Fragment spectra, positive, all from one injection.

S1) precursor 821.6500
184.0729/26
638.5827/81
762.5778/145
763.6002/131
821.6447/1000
Likely the lipid SM 41:2;O2 (C46H91N2O6P, [M+Na]+). Retention time: 471 s.

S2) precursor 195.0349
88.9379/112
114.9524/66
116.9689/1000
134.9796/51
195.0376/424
Likely inorganic or metal-containing ion. Retention time: 469 s.

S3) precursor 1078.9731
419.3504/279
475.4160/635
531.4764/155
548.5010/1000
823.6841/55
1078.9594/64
Best ion formula, uncertain: C70H128NO6+. Another ion of the same compound would help confirm this. Some main peaks are unassigned, so the spectrum may be mixed. Retention time: 499 s.

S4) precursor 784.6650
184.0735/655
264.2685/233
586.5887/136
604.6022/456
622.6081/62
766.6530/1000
Neutral losses: H2O to 766.6530, C6H12O6 to 604.6022. Retention time: 481 s.

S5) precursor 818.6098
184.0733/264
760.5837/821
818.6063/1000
The ion is C48H85NO7P+. A better scan would help confirm this. Retention time: 410 s.

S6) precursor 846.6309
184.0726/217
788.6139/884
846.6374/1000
Best ion formula, uncertain: C50H89NO7P+. A better scan would help confirm this. Retention time: 445 s.

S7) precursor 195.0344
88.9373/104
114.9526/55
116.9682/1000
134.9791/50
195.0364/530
Likely inorganic or metal-containing ion. Retention time: 436 s.

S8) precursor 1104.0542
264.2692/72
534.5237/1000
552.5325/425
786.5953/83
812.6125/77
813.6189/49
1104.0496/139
Best ion formula, uncertain: C70H139N2O6+. Some main peaks are unassigned, so the spectrum may be mixed. Retention time: 438 s.

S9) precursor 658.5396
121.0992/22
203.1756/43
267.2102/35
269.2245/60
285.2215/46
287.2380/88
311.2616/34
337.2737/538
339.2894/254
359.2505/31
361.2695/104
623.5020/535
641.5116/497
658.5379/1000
Best ion formula, uncertain: C41H72NO5+. Retention time: 444 s.

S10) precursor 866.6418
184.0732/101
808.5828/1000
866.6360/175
Best ion formula, uncertain: C42H92NO16+. Another ion of the same compound would help confirm this. Retention time: 402 s.

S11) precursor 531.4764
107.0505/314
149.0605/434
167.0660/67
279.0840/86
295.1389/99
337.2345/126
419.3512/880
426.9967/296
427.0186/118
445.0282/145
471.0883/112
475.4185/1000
The ion is C35H63O3+. A better scan would help confirm this. Retention time: 497 s.

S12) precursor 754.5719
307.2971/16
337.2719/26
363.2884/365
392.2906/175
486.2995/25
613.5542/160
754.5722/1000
Tentatively the lipid PE O-38:4 (C43H80NO7P, [M+H]+). Retention time: 456 s.

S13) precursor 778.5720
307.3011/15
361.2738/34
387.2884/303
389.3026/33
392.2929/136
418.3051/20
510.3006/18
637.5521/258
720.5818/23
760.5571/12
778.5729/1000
Tentatively the lipid PE O-40:6 (C45H80NO7P, [M+H]+). Retention time: 444 s.

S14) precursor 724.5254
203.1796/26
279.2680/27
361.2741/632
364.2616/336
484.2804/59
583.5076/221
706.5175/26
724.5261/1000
Tentatively the lipid PE O-36:5 (C41H74NO7P, [M+H]+). Retention time: 406 s.

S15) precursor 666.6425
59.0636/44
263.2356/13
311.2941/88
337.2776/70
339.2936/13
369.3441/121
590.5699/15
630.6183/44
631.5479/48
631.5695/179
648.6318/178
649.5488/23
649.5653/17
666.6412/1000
The ion is C42H84NO4+. A better scan would help confirm this. Retention time: 503 s.

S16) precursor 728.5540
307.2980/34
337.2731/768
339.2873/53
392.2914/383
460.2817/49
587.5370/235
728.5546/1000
Tentatively the lipid PE O-36:3 (C41H78NO7P, [M+H]+). Retention time: 444 s.

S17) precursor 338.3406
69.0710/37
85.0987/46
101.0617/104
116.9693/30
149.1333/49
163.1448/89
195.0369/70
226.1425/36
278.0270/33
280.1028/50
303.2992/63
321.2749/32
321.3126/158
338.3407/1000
The ion is C22H44NO+. A better scan would help confirm this. Retention time: 505 s.

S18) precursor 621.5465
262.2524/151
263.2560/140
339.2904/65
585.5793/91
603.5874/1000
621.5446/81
Best ion formula, uncertain: C39H73O5+. Some main peaks are unassigned, so the spectrum may be mixed. Retention time: 489 s.

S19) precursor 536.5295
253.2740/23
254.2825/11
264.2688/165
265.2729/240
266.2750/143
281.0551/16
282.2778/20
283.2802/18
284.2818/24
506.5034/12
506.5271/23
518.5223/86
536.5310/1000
The ion is C35H68NO2+. The selected precursor is its M+2 isotope peak. Retention time: 433 s.

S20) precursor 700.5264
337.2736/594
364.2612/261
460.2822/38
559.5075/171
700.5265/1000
Tentatively the lipid PE O-34:3 (C39H74NO7P, [M+H]+). Retention time: 411 s.

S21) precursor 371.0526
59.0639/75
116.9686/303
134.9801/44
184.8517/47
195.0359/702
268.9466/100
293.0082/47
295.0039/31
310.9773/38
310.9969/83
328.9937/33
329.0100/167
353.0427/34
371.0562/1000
Likely metal adduct ion. Retention time: 483 s.

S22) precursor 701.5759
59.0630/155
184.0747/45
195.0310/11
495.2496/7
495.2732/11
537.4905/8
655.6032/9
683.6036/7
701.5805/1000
Best ion formula, uncertain: C43H77N2O5+. Another ion of the same compound would help confirm this. Retention time: 465 s.

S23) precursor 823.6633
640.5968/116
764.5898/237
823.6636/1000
[M+Na]+ of SM 41:1;O2, C46H93N2O6P. Retention time: 495 s.

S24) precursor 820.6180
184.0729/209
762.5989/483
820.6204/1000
Best ion formula, uncertain: C48H87NO7P+. A better scan would help confirm this. Retention time: 445 s.

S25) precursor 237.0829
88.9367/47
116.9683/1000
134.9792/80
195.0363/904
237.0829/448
Probably not a sample metabolite as such: calcium adduct ion, CaC8H21O3S+. Retention time: 505 s.

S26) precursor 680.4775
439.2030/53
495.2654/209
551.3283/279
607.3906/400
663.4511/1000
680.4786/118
Likely Tris(2,4-di-tert-butylphenyl)phosphate, CC(C)(C)c1ccc(OP(=O)(Oc2ccc(C(C)(C)C)cc2C(C)(C)C)Oc2ccc(C(C)(C)C)cc2C(C)(C)C)c(C(C)(C)C)c1 or a close isomer (C42H63O4P, [M+NH4]+). Likely class: Organic phosphoric acids and derivatives. Retention time: 462 s.
Structure candidates for C42H63O4P [M+NH4]+, most likely first: Tris(2,4-di-tert-butylphenyl)phosphate, CC(C)(C)c1ccc(OP(=O)(Oc2ccc(C(C)(C)C)cc2C(C)(C)C)Oc2ccc(C(C)(C)C)cc2C(C)(C)C)c(C(C)(C)C)c1 (36%); tris(3,5-ditert-butylphenyl) phosphate, CC(C)(C)c1cc(OP(=O)(Oc2cc(C(C)(C)C)cc(C(C)(C)C)c2)Oc2cc(C(C)(C)C)cc(C(C)(C)C)c2)cc(C(C)(C)C)c1 (4%); not listed (60%)

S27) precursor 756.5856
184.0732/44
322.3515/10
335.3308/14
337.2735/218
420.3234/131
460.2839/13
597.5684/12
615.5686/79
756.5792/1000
Tentative formulas, best first: C43H83NO7P+ (83% of fragment height). Top candidate: [M+H]+ of C43H82NO7P. Neutral losses: C2H8NO4P to 615.5686. Retention time: 481 s.

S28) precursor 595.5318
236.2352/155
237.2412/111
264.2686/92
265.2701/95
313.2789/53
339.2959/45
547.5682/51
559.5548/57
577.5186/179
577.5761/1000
Best ion formula, uncertain: C37H71O5+. Some main peaks are unassigned, so the spectrum may be mixed. Retention time: 484 s.

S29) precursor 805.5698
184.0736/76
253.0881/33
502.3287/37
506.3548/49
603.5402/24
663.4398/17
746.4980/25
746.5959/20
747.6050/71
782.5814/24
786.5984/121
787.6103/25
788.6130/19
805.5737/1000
Best ion formula, uncertain: C42H82N2O10P+. Another ion of the same compound would help confirm this. Retention time: 432 s.

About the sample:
Source: Homo sapiens
Method: positive mode
Time: baseline
Clinical group: stopped therapy within 6 months due to arthralgia
Treatment: before aromatase inhibitor therapy
Material: serum
Study: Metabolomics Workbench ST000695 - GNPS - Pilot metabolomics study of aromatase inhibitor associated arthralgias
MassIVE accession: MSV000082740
